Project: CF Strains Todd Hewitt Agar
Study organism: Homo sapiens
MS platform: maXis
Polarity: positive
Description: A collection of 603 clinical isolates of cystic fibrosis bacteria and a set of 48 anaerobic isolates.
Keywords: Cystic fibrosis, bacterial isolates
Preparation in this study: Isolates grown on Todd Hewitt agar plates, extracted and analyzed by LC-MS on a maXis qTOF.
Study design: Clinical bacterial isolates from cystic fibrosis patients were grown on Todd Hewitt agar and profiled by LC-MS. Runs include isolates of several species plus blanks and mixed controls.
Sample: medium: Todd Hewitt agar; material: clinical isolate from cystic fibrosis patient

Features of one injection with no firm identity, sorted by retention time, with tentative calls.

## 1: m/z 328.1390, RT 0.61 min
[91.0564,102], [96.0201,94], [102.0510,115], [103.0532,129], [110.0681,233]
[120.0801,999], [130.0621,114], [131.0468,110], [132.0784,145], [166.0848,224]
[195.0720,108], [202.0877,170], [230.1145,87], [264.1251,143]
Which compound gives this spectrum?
Tentative composition C15H22NO7+.
Peak formulas, by exact mass: m/z 103.0532 C8H7+ | m/z 120.0801 C8H10N+ | m/z 166.0848 C9H12NO2+

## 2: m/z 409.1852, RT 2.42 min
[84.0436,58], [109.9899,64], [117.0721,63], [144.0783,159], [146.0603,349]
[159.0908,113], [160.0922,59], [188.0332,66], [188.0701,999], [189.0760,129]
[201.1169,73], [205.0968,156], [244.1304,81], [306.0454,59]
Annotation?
Ion C22H25N4O4+, likely [M+H]+ of C22H24N4O4; structure open.
Peak formulas, by exact mass: m/z 84.0436 C4H6NO+ | m/z 146.0603 C9H8NO+ | m/z 159.0908 C10H11N2+ | m/z 188.0332 C10H6NO3+ | m/z 188.0701 C11H10NO2+ | m/z 205.0968 C11H13N2O2+

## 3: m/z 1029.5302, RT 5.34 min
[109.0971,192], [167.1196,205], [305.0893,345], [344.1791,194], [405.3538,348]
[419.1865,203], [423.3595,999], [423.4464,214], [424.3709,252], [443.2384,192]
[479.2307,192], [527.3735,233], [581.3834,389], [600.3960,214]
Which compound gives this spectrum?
[M+H]+ of C51H80O21; a weak lead is Pisumsaponin I, CC1OC(OC2C(OC3C(OC4CCC5(C)C(CCC6(C)C5CC=C5C7CC(C)(C)CC(OC(=O)CC(=O)O)C7(C)CCC56C)C4(C)CO)OC(C(=O)O)C(O)C3O)OC(CO)C(O)C2O)C(O)C(O)C1O or something close to it. A better scan would help confirm this.
Candidates for C51H80O21 [M+H]+, with the chance of each: Pisumsaponin I, CC1OC(OC2C(OC3C(OC4CCC5(C)C(CCC6(C)C5CC=C5C7CC(C)(C)CC(OC(=O)CC(=O)O)C7(C)CCC56C)C4(C)CO)OC(C(=O)O)C(O)C3O)OC(CO)C(O)C2O)C(O)C(O)C1O 0.20 | 3-(4'O-Malonyl)Rha(1-2)Gal(1-2)GluA-Soyasaponenol B( NMR), CC1OC(OC2C(OC3C(OC4CCC5(C)C(CCC6(C)C5CC=C5C7CC(C)(C)CC(O)C7(C)CCC56C)C4(C)CO)OC(C(=O)O)C(O)C3O)OC(CO)C(O)C2O)C(O)C(O)C1OC(=O)CC(=O)O 0.16 | something else 0.64
Peak formulas, by exact mass: m/z 405.3538 C23H49O5+ | m/z 423.3595 C30H47O+ | m/z 479.2307 C18H39O14+

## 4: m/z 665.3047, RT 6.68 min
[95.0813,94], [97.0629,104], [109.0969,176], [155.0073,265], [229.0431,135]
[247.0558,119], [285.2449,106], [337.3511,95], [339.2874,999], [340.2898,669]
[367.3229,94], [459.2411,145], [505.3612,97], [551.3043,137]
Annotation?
Unassigned.

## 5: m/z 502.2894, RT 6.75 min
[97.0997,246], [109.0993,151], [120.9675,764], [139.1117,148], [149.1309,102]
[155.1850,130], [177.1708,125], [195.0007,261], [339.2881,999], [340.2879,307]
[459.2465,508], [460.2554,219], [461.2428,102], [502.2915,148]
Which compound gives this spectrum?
Likely the lipid LPE 18:1 (C23H46NO7P, [M+Na]+).
Peak formulas, by exact mass: m/z 97.0997 C7H13+ | m/z 120.9675 C2H2O4P+ | m/z 139.1117 C9H15O+ | m/z 195.0007 C3H9NaO6P+ | m/z 459.2465 C21H41NaO7P+ | m/z 502.2915 C23H46NNaO7P+ (precursor)

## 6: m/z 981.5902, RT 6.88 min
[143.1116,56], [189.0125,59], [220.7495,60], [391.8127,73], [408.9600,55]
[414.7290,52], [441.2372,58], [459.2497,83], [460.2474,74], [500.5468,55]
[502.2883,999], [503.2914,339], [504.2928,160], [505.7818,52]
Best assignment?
Tentatively the lipid LPE 18:1 (C23H46NO7P, [2M+Na]+). This ion alone may not settle the call.

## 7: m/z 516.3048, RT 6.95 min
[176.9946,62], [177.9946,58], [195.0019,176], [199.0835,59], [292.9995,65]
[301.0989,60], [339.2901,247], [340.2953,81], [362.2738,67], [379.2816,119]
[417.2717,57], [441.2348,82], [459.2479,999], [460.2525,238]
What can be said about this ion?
Tentatively the lipid LPE 19:1 (C24H48NO7P, [M+Na]+).
Peak formulas, by exact mass: m/z 195.0019 C3H9NaO6P+ | m/z 339.2901 C21H39O3+ | m/z 441.2348 C21H39NaO6P+ | m/z 459.2479 C21H41NaO7P+

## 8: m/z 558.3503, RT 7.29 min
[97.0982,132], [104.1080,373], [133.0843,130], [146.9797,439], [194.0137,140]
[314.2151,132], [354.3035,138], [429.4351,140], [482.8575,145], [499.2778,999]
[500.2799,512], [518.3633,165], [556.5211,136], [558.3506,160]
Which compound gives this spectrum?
Likely the lipid LPC 19:1 (C27H54NO7P, [M+Na]+).

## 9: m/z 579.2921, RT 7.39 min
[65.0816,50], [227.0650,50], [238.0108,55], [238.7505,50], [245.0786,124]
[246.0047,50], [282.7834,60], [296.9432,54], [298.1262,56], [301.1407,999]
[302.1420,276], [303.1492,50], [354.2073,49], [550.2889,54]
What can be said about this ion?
Tentative composition C32H44NaO8+.

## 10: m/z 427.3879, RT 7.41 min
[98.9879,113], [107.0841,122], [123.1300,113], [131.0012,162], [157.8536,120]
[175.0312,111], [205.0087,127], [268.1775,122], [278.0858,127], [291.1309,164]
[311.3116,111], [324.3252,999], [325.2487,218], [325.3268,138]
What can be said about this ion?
Composition C25H51N2O3+; not identified further. A better scan would help confirm this. Some main peaks are unassigned, so the spectrum may be mixed.

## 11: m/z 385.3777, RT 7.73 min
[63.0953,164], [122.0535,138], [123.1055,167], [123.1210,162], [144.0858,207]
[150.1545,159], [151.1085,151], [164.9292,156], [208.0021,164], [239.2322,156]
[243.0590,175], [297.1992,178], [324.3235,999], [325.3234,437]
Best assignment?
Composition C23H49N2O2+; not identified further. A better scan would help confirm this.

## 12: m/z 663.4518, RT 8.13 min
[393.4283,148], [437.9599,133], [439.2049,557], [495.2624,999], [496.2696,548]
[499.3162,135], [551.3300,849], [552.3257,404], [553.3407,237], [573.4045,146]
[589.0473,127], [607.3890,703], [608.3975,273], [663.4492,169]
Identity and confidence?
[M+H]+ of C42H63O4P; best candidate, uncertain: Tris(2,4-di-tert-butylphenyl)phosphate, CC(C)(C)c1ccc(OP(=O)(Oc2ccc(C(C)(C)C)cc2C(C)(C)C)Oc2ccc(C(C)(C)C)cc2C(C)(C)C)c(C(C)(C)C)c1.
Candidates for C42H63O4P [M+H]+, with the chance of each: Tris(2,4-di-tert-butylphenyl)phosphate, CC(C)(C)c1ccc(OP(=O)(Oc2ccc(C(C)(C)C)cc2C(C)(C)C)Oc2ccc(C(C)(C)C)cc2C(C)(C)C)c(C(C)(C)C)c1 0.54 | tris(2,6-ditert-butylphenyl) phosphate, CC(C)(C)c1cccc(C(C)(C)C)c1OP(=O)(Oc1c(C(C)(C)C)cccc1C(C)(C)C)Oc1c(C(C)(C)C)cccc1C(C)(C)C 0.07 | something else 0.39
Peak formulas, by exact mass: m/z 439.2049 C26H32O4P+ | m/z 495.2624 C30H40O4P+ | m/z 551.3300 C34H48O4P+ | m/z 553.3407 C34H50O4P+ | m/z 607.3890 C38H56O4P+ | m/z 663.4492 C42H64O4P+ (precursor)

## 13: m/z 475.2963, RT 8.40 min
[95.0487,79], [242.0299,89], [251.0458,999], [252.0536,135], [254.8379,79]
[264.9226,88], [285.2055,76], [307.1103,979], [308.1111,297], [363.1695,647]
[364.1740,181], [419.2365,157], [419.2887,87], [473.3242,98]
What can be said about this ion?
[M+H]+ of C28H43O4P; best candidate, uncertain: bis(2,4-ditert-butylphenyl) hydrogen phosphate, CC(C)(C)c1ccc(OP(=O)(O)Oc2ccc(C(C)(C)C)cc2C(C)(C)C)c(C(C)(C)C)c1.
Candidates for C28H43O4P [M+H]+, with the chance of each: bis(2,4-ditert-butylphenyl) hydrogen phosphate, CC(C)(C)c1ccc(OP(=O)(O)Oc2ccc(C(C)(C)C)cc2C(C)(C)C)c(C(C)(C)C)c1 0.67 | something else 0.33
Peak formulas, by exact mass: m/z 95.0487 C6H7O+ | m/z 251.0458 C12H12O4P+ | m/z 307.1103 C16H20O4P+ | m/z 363.1695 C20H28O4P+ | m/z 419.2365 C24H36O4P+

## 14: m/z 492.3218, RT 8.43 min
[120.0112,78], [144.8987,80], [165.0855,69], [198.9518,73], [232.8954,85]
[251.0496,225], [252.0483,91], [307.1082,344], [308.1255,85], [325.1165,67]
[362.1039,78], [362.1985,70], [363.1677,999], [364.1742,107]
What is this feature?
Tentative composition C30H42N3O3+.
Peak formulas, by exact mass: m/z 307.1082 C18H15N2O3+ | m/z 308.1255 C19H18NO3+ | m/z 363.1677 C22H23N2O3+

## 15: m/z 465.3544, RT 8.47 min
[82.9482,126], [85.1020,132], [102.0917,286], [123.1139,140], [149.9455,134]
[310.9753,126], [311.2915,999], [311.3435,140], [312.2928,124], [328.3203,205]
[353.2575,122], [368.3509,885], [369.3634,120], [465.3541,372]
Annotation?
Fragments with one fitting formula: 102.0917 C5H12NO+, 85.1020 C6H13+.
